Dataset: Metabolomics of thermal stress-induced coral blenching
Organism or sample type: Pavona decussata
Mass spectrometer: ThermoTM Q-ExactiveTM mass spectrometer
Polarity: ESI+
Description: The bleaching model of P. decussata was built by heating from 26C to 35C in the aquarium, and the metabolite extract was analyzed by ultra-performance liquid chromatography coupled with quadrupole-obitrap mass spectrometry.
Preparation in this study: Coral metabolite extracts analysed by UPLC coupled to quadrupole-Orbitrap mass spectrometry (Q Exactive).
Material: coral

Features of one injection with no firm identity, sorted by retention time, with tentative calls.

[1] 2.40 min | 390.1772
58.964:2
62.963:2
65.892:2
71.086:3
105.070:24 = C8H9+
122.097:25 = C8H12N+
123.100:4
130.050:4
137.046:100 = C5H5N4O+
138.050:3
147.077:4
149.023:15 = C8H5O3+
167.034:3
269.089:3
316.115:3
Ion formula probably C18H24N5O5+. Estimated probability 0.76.

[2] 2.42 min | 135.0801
73.065:100
79.055:11 = C6H7+
84.960:10
89.060:14
91.055:7 = C7H7+
93.070:14 = C7H9+
95.049:6 = C6H7O+
104.948:8
105.070:11 = C8H9+
107.049:27 = C7H7O+
107.086:59 = C8H11+
135.080:38 = C9H11O+ precursor
Composition C9H11O+; not identified further. Estimated probability 1.00.
Possible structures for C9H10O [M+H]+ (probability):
Cinnamic alcohol, OCC=Cc1ccccc1 6%
Allyl phenyl ether, C=CCOc1ccccc1 6%
other 88%

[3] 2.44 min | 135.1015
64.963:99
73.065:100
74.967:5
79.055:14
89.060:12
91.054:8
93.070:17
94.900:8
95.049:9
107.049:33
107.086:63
[M+H]+ of C6H14O3, probably 2-(2-Ethoxyethoxy)ethanol, CCOCCOCCO.
